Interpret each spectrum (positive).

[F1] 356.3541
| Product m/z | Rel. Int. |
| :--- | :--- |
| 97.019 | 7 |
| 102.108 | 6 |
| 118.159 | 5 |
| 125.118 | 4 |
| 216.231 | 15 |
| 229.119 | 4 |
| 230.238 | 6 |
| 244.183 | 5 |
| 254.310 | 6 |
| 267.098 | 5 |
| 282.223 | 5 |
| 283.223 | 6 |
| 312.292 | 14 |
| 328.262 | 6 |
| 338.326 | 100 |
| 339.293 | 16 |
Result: Tentative composition C22H46NO2+. Much of the strong signal is not assigned to this ion. Retention time: 456 s.

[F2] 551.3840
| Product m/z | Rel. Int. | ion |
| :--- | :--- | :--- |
| 104.108 | 4 | C5H14NO+ |
| 146.983 | 100 |  |
| 346.335 | 51 |  |
| 368.316 | 5 | C20H43NNaO3+ |
| 492.310 | 95 | C29H43NNaO4+ loss of C3H9N |
| 551.385 | 21 | C32H52N2NaO4+ (precursor) |
Result: Tentative composition C32H52N2NaO4+. Another ion of the same compound would help confirm this. Confidence 0.61. Retention time: 458 s.

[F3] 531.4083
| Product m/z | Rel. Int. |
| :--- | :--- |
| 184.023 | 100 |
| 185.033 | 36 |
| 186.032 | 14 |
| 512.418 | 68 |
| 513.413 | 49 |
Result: Tentative composition C32H53N2O4+. The selected precursor is its M+2 isotope peak. Retention time: 460 s.

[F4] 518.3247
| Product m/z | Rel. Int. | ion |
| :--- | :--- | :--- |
| 104.108 | 56 | C5H14NO+ |
| 146.983 | 8 | C2H5NaO4P+ |
| 313.276 | 4 | C19H37O3+ |
| 459.251 | 100 | C21H41NaO7P+ loss of C3H9N |
| 518.325 | 11 | C24H50NNaO7P+ (precursor) |
Result: Probably LPC 16:0, C24H50NO7P, as [M+Na]+. Confidence 0.73. Retention time: 463 s.

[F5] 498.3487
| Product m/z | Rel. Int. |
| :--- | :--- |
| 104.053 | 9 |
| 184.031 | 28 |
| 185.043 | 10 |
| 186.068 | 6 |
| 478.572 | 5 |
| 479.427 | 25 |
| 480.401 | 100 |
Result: Tentative composition C24H51NO7P+. The selected precursor is its M+2 isotope peak. Retention time: 463 s.

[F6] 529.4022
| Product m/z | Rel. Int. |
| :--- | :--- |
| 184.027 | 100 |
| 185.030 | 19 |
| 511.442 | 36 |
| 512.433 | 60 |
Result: Tentative composition C32H53N2O4+. Much of the strong signal is not assigned to this ion. Retention time: 465 s.

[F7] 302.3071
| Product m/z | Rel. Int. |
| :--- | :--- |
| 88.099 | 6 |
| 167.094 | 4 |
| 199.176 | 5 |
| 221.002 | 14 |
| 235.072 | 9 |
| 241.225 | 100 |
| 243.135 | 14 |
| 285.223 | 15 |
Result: Tentative composition C18H40NO2+. Much of the strong signal is not assigned to this ion. Retention time: 469 s.

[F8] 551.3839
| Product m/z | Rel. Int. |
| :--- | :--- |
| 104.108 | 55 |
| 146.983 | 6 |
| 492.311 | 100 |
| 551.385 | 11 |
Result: Neutral losses: C3H9N to 492.311. By mass alone: 104.108 C5H14NO+. Commonly read as 104.108 (choline), though other structures fit. Retention time: 479 s.

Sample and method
Organism or sample type: Homo sapiens
Instrument: LTQ Orbitrap Velos
Study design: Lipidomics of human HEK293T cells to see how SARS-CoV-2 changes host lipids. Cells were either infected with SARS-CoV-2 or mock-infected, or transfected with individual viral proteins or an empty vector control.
Run details: treatment: viral protein E plasmid; time: 48 h; strain: HEK293T; material: cells
Study: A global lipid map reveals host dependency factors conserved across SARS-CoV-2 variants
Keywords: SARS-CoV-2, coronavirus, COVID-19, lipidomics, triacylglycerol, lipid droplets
